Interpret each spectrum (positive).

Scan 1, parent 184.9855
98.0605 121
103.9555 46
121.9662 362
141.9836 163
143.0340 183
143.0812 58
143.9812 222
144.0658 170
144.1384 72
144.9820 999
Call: Reads as inorganic or metal-containing ion. A better scan would help confirm this. Estimated probability 0.78. Observed at 18.7 min.

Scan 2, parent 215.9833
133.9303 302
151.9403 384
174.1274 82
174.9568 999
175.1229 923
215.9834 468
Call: Reads as inorganic or metal-containing ion. Estimated probability 0.80. Observed at 18.7 min.

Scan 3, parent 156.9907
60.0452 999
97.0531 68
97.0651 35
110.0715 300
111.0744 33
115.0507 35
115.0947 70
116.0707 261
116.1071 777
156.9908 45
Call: Unknown. Observed at 18.7 min.

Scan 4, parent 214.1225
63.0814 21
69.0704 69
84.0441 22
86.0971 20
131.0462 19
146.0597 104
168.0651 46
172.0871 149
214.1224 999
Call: Best ion formula, uncertain: C14H16NO+. Observed at 18.7 min.

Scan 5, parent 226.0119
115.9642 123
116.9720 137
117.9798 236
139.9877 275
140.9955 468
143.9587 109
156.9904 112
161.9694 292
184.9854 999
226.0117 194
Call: Reads as inorganic or metal-containing ion. Estimated probability 0.80. Observed at 18.7 min.

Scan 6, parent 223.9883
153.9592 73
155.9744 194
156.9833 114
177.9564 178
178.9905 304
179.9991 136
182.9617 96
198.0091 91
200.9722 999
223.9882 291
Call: Reads as inorganic or metal-containing ion. Estimated probability 0.80. Observed at 18.8 min.

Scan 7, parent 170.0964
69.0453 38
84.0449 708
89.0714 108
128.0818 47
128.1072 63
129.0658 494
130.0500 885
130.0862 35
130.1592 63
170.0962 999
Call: Best ion formula, uncertain: C12H12N+. Much of the strong signal is not assigned to this ion. Observed at 18.8 min.

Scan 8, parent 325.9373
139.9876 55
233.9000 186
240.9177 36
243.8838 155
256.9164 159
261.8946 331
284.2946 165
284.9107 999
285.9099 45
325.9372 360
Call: Reads as inorganic or metal-containing ion. Estimated probability 0.80. Observed at 18.8 min.

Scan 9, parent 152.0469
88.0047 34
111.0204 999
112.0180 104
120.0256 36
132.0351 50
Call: Formula candidates: C4H11NO3P+ (score 0.28, explains 44%). Observed at 18.8 min.

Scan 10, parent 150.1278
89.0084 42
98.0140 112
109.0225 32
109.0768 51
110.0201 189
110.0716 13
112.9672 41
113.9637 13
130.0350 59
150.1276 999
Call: Best ion formula, uncertain: C10H16N+. The call may need more than this one scan. Observed at 18.8 min.

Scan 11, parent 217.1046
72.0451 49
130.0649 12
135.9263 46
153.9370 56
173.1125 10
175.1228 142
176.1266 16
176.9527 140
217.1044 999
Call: Not annotated. Observed at 18.8 min.

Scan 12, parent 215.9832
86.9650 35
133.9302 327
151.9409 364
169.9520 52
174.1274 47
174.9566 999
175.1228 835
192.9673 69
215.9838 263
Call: Reads as inorganic or metal-containing ion. Estimated probability 0.80. Observed at 18.9 min.

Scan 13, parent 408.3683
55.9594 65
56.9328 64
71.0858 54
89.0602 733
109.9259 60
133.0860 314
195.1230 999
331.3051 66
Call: C22H50NO5+; most likely C22H46O5 as [M+NH4]+. No structure assigned. Class: Organooxygen compounds. Estimated probability 0.83. Observed at 18.9 min.
Peaks: 71.0858 C5H11+ | 195.1230 C8H19O5+
Structure candidates for C22H46O5 [M+NH4]+, most likely first: 2-[2-[2-(2-tetradecoxyethoxy)ethoxy]ethoxy]ethanol, CCCCCCCCCCCCCCOCCOCCOCCOCCO, p=0.30 | CCCCCCCCCCCCC(C)OCCOCCOCCOCCO (in silico), p=0.03 | not listed, p=0.67

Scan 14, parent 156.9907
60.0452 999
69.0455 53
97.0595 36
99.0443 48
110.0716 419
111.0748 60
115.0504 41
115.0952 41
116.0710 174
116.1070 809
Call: Unknown. Observed at 18.9 min.

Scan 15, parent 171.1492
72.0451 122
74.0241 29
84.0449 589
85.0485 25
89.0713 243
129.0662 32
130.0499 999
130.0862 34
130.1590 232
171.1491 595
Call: Best ion formula, uncertain: C9H19N2O+. Observed at 18.9 min.

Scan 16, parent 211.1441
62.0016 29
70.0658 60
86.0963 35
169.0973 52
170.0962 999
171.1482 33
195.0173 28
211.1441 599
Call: The ion is C11H19N2O2+. Much of the strong signal is not assigned to this ion. Observed at 18.9 min.

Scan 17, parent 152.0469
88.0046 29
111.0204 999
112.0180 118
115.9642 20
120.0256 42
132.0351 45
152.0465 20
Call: Formula candidates: C4H11NO3P+ (score 0.28, explains 43%). Observed at 19.0 min.

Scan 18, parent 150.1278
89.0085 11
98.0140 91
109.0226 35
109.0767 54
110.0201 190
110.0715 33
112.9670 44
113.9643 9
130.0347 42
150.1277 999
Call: Best ion formula, uncertain: C10H16N+. The call may need more than this one scan. Observed at 19.0 min.

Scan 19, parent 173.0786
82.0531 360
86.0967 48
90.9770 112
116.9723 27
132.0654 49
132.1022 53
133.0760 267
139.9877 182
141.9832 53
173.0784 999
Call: Low-mass fragments fit 132.0654 C5H10NO3+. Observed at 19.0 min.

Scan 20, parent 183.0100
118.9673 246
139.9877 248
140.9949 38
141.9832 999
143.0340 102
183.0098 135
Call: Reads as inorganic or metal-containing ion. Estimated probability 0.80. Observed at 19.0 min.

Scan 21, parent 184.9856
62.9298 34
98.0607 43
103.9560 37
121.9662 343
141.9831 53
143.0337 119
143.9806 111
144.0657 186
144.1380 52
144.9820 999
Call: Reads as inorganic or metal-containing ion. Estimated probability 0.80. Observed at 19.1 min.

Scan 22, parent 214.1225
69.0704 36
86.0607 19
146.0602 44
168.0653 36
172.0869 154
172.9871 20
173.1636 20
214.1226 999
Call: Best ion formula, uncertain: C14H16NO+. Observed at 19.1 min.

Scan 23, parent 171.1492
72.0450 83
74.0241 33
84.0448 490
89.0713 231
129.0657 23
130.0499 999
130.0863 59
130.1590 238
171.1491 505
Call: Best ion formula, uncertain: C9H19N2O+. Observed at 19.1 min.

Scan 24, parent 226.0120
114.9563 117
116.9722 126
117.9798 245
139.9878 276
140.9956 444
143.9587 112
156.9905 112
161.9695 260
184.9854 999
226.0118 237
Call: Reads as inorganic or metal-containing ion. Estimated probability 0.80. Observed at 19.1 min.

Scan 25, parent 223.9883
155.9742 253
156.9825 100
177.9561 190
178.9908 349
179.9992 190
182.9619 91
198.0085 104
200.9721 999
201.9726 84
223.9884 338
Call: Reads as inorganic or metal-containing ion. Estimated probability 0.80. Observed at 19.1 min.

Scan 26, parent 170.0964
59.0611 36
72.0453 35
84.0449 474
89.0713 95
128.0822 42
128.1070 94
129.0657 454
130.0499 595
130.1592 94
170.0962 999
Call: Best ion formula, uncertain: C12H12N+. Much of the strong signal is not assigned to this ion. Observed at 19.2 min.

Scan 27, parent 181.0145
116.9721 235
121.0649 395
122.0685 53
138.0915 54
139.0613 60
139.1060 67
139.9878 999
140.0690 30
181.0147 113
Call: No annotation. Observed at 19.2 min.

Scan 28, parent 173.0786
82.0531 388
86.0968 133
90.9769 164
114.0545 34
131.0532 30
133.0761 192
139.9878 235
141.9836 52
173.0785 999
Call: Low-mass fragments fit 114.0545 C5H8NO2+. Observed at 19.2 min.

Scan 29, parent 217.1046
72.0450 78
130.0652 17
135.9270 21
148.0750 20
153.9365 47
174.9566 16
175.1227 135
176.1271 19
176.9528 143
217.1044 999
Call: Not annotated. Observed at 19.2 min.

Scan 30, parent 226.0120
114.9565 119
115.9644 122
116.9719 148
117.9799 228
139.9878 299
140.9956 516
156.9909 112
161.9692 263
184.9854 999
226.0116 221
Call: Reads as inorganic or metal-containing ion. Estimated probability 0.80. Observed at 19.3 min.

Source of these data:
The study covers: Maribacter ulvicola strain DSM 15366, Algoriphagus sp. PR1, Zobellia uliginosa, Labrenzia sp. 011
Sample metadata: medium: marine broth; extract: SPE with methanol steps (20, 50, 100%)
Title: SPE extracts of four marine bacteria cultured in marine broth
Accession: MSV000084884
